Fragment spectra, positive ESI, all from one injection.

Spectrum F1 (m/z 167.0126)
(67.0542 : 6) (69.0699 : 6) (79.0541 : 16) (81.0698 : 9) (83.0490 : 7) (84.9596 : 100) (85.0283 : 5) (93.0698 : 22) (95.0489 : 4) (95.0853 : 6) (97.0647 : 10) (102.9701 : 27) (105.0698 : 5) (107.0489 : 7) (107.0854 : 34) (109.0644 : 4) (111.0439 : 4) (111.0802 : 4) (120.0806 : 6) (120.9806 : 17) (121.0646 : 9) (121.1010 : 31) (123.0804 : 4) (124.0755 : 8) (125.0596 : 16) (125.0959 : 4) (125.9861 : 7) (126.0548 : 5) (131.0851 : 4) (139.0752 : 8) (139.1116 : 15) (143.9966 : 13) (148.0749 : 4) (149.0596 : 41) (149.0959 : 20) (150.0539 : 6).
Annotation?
Likely inorganic or metal-containing ion. This scan alone may not settle the call. Estimated probability 0.78. RT = 3.7 min

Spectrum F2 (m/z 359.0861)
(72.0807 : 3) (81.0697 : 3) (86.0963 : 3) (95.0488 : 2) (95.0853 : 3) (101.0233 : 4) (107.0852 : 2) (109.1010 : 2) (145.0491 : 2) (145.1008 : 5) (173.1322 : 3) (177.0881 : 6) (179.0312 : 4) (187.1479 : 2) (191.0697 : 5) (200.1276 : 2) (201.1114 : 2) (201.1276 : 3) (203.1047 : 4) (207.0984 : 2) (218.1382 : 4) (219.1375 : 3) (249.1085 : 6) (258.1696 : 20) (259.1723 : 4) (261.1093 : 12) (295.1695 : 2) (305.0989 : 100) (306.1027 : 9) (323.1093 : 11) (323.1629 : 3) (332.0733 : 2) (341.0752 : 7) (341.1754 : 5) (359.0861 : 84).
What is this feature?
Mass differences fit HCl to 323.1093, H3PO4 to 261.1093. No formula scored well. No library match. RT = 3.8 min

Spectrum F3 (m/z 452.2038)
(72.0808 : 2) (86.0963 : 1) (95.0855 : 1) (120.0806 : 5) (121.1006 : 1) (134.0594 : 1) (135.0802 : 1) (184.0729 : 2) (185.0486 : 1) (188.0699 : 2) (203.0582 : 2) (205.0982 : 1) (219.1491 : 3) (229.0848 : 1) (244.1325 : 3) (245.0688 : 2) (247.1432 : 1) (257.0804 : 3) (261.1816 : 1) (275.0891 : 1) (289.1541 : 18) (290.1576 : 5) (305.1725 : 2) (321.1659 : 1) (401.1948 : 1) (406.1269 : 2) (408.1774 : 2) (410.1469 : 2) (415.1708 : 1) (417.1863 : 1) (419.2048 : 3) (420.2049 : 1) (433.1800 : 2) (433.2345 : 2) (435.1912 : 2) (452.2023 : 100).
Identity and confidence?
Tentative composition C24H31NNaO6+. This scan alone may not settle the call. RT = 3.8 min

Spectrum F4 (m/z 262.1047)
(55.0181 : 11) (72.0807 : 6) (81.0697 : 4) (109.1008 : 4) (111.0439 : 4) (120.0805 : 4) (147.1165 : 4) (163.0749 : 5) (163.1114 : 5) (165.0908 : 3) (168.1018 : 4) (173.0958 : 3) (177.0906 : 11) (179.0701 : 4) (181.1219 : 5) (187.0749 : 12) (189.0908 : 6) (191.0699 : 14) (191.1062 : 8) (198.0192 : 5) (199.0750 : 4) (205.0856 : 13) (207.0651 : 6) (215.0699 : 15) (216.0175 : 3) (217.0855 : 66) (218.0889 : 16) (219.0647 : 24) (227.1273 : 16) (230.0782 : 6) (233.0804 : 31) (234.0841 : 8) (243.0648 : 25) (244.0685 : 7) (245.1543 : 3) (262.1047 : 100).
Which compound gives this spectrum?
Tentative composition C12H17NNaO4+. This scan alone may not settle the call. RT = 3.7 min

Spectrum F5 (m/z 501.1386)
(97.0284 : 4) (103.0539 : 3) (103.0611 : 5) (115.0388 : 3) (119.0491 : 3) (123.0437 : 2) (137.0597 : 2) (147.0438 : 5)[C9H7O2+] (149.0597 : 2) (175.0386 : 11)[C10H7O3+] (176.0455 : 2) (177.0542 : 2) (193.0494 : 11)[C10H9O4+] (203.0700 : 3) (205.0492 : 15)[C11H9O4+] (308.0667 : 7) (309.0747 : 3) (323.0907 : 11)[C19H15O5+ (loss of C6H10O6)] (325.1064 : 19)[C19H17O5+ (loss of C6H8O6)] (326.0776 : 49)[C18H14O6+•] (326.1080 : 3) (327.0812 : 6) (351.0855 : 100)[C20H15O6+ (loss of C5H10O5)] (352.0886 : 13) (369.0959 : 10)[C20H17O7+ (loss of C5H8O4)].
What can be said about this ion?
C25H25O11+; most likely C25H24O11 as [M+H]+. No structure assigned. Estimated probability 0.75. RT = 3.7 min

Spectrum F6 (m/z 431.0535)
(58.0653 : 9) (86.0962 : 5) (141.1019 : 5) (159.0913 : 2) (171.1487 : 2) (272.1753 : 4) (300.0316 : 6)[C15H10NO4S+ (loss of C4H5NO4)] (300.1697 : 3) (328.0266 : 16)[C16H10NO5S+ (loss of C3H5NO3)] (328.1646 : 6) (329.0306 : 2) (330.0418 : 3) (370.0240 : 5) (374.0319 : 78)[C17H12NO7S+ (loss of C2H3NO)] (375.0350 : 10) (385.0478 : 100)[C18H13N2O6S+ (loss of CH2O2)] (386.0509 : 15) (431.0533 : 8)[precursor].
Identity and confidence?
C19H15N2O8S+; most likely C19H14N2O8S as [M+H]+. No structure assigned. Likely class: Carboxylic acids and derivatives. Estimated probability 0.77. RT = 3.8 min

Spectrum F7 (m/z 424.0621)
(72.0807 : 5)[C4H10N+] (86.0599 : 43)[C4H8NO+] (86.0960 : 4) (107.0490 : 41)[C7H7O+] (119.0480 : 3) (132.9878 : 3) (136.0755 : 83)[C8H10NO+] (137.0788 : 4) (145.0998 : 3) (151.0722 : 3) (183.0403 : 4)[C7H7N2O4+] (186.0549 : 4) (214.9939 : 64) (215.9968 : 4) (233.0047 : 5) (242.9888 : 5) (244.0194 : 3) (256.0390 : 4)[C9H10N3O4S+ (loss of C8H8O2S)] (257.0442 : 3) (260.9996 : 3) (272.0674 : 3) (284.1025 : 4) (290.0259 : 15)[C9H12N3O4S2+ (loss of C8H6O2)] (293.0400 : 5)[C13H13N2O2S2+ (loss of C4H5NO4)] (300.0102 : 13)[C10H10N3O4S2+ (loss of C7H8O2)] (321.0354 : 4)[C14H13N2O3S2+ (loss of C3H5NO3)] (350.0620 : 20)[C15H16N3O3S2+ (loss of C2H2O3)] (351.0639 : 3) (363.0864 : 3) (378.0564 : 23)[C16H16N3O4S2+ (loss of CH2O2)] (396.0672 : 100)[C16H18N3O5S2+ (loss of CO)] (397.0699 : 11) (405.2173 : 25) (406.0524 : 6)[C17H16N3O5S2+ (loss of H2O)] (406.2212 : 5) (424.0619 : 53)[precursor].
What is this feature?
C17H18N3O6S2+; most likely C17H17N3O6S2 as [M+H]+. No structure assigned. Estimated probability 0.89. RT = 3.8 min

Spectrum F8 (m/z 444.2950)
(81.0334 : 47)[C5H5O+] (81.0697 : 11)[C6H9+] (95.0488 : 12)[C6H7O+] (99.0438 : 14)[C5H7O2+] (102.0912 : 46) (109.1010 : 15)[C8H13+] (119.0851 : 12)[C9H11+] (121.0647 : 13)[C8H9O+] (123.1167 : 13)[C9H15+] (127.1110 : 12)[C8H15O+] (145.1010 : 24)[C11H13+] (159.1167 : 23)[C12H15+] (184.1690 : 12)[C11H22NO+] (187.1479 : 36)[C14H19+] (201.1634 : 34)[C15H21+] (205.1583 : 14)[C14H21O+] (274.1431 : 12) (287.1629 : 17) (310.0704 : 35) (312.1590 : 14) (327.1967 : 14) (335.2202 : 13)[C20H31O4+ (loss of C3H11NO3)] (342.0630 : 34) (344.0594 : 12) (345.1685 : 17) (345.2051 : 100)[C21H29O4+ (loss of C2H13NO3)] (346.2076 : 15) (353.0769 : 25) (354.1693 : 21) (362.1591 : 14) (363.2161 : 37)[C21H31O5+ (loss of C2H11NO2)] (399.0826 : 29) (400.1765 : 17) (403.1801 : 27) (427.2086 : 18) (444.2945 : 15)[precursor].
Best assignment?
Tentative composition C23H42NO7+. This spectrum alone may not be enough to confirm it. Estimated probability 0.79. RT = 3.8 min

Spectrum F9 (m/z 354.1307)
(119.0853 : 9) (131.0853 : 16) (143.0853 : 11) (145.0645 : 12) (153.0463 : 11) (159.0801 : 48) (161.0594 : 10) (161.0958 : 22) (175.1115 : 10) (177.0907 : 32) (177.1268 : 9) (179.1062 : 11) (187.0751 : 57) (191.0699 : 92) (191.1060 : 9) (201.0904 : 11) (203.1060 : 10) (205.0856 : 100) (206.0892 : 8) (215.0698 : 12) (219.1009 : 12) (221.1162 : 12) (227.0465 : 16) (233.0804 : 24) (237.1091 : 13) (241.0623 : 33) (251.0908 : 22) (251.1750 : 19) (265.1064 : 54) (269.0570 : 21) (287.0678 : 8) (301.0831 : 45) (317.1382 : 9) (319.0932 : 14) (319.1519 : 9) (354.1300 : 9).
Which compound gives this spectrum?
Probably not a sample metabolite as such: calcium adduct ion, CaC11H26N2O8+. Estimated probability 0.66. RT = 3.7 min

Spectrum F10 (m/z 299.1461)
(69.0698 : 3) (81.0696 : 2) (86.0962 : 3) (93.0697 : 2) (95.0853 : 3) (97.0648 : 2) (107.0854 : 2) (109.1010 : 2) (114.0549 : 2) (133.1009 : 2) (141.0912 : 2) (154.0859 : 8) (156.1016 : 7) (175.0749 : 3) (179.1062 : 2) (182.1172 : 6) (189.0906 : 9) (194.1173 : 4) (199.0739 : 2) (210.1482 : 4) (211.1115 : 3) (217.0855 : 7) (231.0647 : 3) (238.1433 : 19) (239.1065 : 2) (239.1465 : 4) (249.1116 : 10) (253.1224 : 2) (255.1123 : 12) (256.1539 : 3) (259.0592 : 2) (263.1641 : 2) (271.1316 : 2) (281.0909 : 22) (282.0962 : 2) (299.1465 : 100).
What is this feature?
Fragments with one fitting formula: 156.1016 C8H14NO2+, 154.0859 C8H12NO2+, 141.0912 C8H13O2+, 133.1009 C10H13+, 114.0549 C5H8NO2+, 109.1010 C8H13+, 107.0854 C8H11+, 97.0648 C6H9O+, 95.0853 C7H11+, 93.0697 C7H9+, 86.0962 C5H12N+, 81.0696 C6H9+, 69.0698 C5H9+. No formula scored well. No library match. RT = 3.8 min

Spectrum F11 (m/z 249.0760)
(56.9650 : 2) (81.0334 : 1) (83.0126 : 3)[C4H3O2+ (loss of C9H10O3)] (119.0492 : 1) (121.0282 : 3)[C7H5O2+ (loss of C6H8O3)] (125.0231 : 1) (147.0441 : 1) (149.0960 : 1) (151.0384 : 2)[C8H7O3+ (loss of C5H6O2)] (158.0301 : 1) (161.0594 : 7)[C10H9O2+ (loss of C3H4O3)] (167.0355 : 2) (175.0750 : 1) (176.0409 : 5) (177.0910 : 1)[C11H13O2+ (loss of C2O3)] (185.0461 : 9) (190.0620 : 2) (191.0700 : 2)[C11H11O3+ (loss of C2H2O2)] (194.0515 : 2) (197.0564 : 1) (203.0700 : 1)[C12H11O3+ (loss of CH2O2)] (203.1062 : 1) (204.0760 : 1) (205.0856 : 25)[C12H13O3+ (loss of CO2)] (206.0889 : 1) (207.0648 : 4)[C11H11O4+ (loss of C2H2O)] (208.0623 : 2) (208.0945 : 2) (217.0491 : 7)[C12H9O4+ (loss of CH4O)] (220.0680 : 1) (221.0818 : 1) (231.0647 : 1)[C13H11O4+ (loss of H2O)] (231.1008 : 2) (231.1354 : 1) (241.0853 : 1) (249.0757 : 100)[precursor].
Annotation?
C13H13O5+; most likely C13H12O5 as [M+H]+. No structure assigned. Estimated probability 0.86. RT = 3.7 min

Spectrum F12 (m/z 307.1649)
(72.0807 : 44)[C4H10N+] (99.0439 : 3) (112.0755 : 5)[C6H10NO+ (loss of C10H13NO3)] (114.0912 : 92)[C6H12NO+ (loss of C10H11NO3)] (115.0944 : 3) (120.0806 : 100)[C8H10N+ (loss of C8H13NO4)] (121.0839 : 4) (131.0491 : 2) (140.0704 : 6)[C7H10NO2+ (loss of C9H13NO2)] (142.0860 : 26)[C7H12NO2+ (loss of C9H11NO2)] (149.0594 : 4)[C9H9O2+ (loss of C7H14N2O2)] (154.0847 : 2) (159.0649 : 14)[C7H11O4+ (loss of C9H12N2)] (163.0751 : 4) (166.0860 : 97)[C9H12NO2+ (loss of C7H11NO2)] (167.0896 : 5) (176.0678 : 8) (194.0784 : 2) (229.0858 : 3) (288.1953 : 12) (289.1984 : 2).
Annotation?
Tentatively Acetyl-valyl-phenylalanine, CC(=O)NC(C(=O)NC(Cc1ccccc1)C(=O)O)C(C)C or a related isomer (C16H22N2O4, [M+H]+). Estimated probability 0.55. RT = 3.8 min.
Structure candidates for C16H22N2O4 [M+H]+, most likely first: Acetyl-valyl-phenylalanine, CC(=O)NC(C(=O)NC(Cc1ccccc1)C(=O)O)C(C)C, p=0.55; something else, p=0.45

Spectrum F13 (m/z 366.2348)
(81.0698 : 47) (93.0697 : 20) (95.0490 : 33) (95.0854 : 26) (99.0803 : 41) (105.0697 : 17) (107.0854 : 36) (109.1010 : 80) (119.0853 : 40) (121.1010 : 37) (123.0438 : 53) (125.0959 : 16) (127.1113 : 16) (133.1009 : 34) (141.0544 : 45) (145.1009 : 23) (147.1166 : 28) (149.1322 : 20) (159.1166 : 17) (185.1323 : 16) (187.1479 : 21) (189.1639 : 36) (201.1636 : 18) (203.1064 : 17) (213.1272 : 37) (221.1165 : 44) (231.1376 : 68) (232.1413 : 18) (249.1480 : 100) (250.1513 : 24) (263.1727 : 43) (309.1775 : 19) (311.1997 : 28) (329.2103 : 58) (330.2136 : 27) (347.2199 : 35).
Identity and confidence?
C21H33O5+; most likely C21H32O5 as [M+H]+. No structure assigned. What was isolated is the M+1 isotope of that ion. Estimated probability 0.80. RT = 3.8 min

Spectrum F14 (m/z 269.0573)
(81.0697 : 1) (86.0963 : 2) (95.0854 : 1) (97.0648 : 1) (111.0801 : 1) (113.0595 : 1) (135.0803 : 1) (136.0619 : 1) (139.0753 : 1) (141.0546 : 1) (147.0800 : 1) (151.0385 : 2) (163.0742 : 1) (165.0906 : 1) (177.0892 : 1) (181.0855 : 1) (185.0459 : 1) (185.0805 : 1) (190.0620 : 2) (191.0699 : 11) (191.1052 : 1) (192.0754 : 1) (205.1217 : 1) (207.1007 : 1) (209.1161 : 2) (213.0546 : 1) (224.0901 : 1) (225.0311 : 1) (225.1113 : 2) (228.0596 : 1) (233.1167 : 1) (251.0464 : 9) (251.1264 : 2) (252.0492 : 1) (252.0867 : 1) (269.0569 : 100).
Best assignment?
Mass differences fit H2O to 251.0464. Fragments with one fitting formula: 139.0753 C8H11O2+, 136.0619 C5H6N5+, 135.0803 C9H11O+, 113.0595 C6H9O2+, 111.0801 C7H11O+, 95.0854 C7H11+, 81.0697 C6H9+. No formula scored well. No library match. RT = 3.7 min

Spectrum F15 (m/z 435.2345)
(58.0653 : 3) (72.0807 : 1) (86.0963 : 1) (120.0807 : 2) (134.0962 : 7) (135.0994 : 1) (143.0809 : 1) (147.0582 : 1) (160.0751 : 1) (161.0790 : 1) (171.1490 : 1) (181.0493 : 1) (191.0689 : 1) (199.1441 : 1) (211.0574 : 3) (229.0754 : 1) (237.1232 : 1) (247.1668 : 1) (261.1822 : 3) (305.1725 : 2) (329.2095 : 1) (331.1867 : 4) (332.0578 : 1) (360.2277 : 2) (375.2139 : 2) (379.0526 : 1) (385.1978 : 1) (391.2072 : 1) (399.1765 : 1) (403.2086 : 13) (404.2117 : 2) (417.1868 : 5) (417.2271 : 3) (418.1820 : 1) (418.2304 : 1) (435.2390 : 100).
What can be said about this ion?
Mass differences fit CH4O to 403.2086, C2H4O2 to 375.2139. Fragments with one fitting formula: 171.1490 C9H19N2O+, 134.0962 C9H12N+, 120.0807 C8H10N+, 86.0963 C5H12N+, 58.0653 C3H8N+. No formula scored well. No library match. RT = 3.7 min

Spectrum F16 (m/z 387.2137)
(72.0805 : 1) (86.0963 : 2) (105.0696 : 1) (138.0546 : 5) (143.0816 : 1) (151.0381 : 1) (159.1166 : 1) (163.0362 : 5)[C7H8NaO3+] (182.0807 : 1) (188.0547 : 1) (193.0494 : 1) (211.1438 : 6) (212.1471 : 2) (227.1393 : 1) (229.1558 : 5)[C14H22NaO+ (loss of C7H10O4)] (239.1392 : 1) (241.1336 : 2) (247.1664 : 35)[C14H24NaO2+ (loss of C7H8O3)] (248.1698 : 3) (272.0632 : 1) (295.1064 : 1) (317.1382 : 1) (326.1100 : 1) (335.1483 : 2) (342.2059 : 3) (369.0951 : 1) (369.1649 : 1) (369.2033 : 16)[C21H30NaO4+ (loss of H2O)] (370.1648 : 1) (370.2063 : 2) (387.2137 : 100)[precursor].
Which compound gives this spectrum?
C21H32NaO5+; most likely C21H32O5 as [M+Na]+. No structure assigned. Estimated probability 0.86. RT = 3.8 min

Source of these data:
Source: Alternaria
Mass spectrometer: Q Exactive
This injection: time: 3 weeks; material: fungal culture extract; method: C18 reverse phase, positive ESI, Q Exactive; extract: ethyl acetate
Dataset: Chemical and Genetic Fungal Diversity
MassIVE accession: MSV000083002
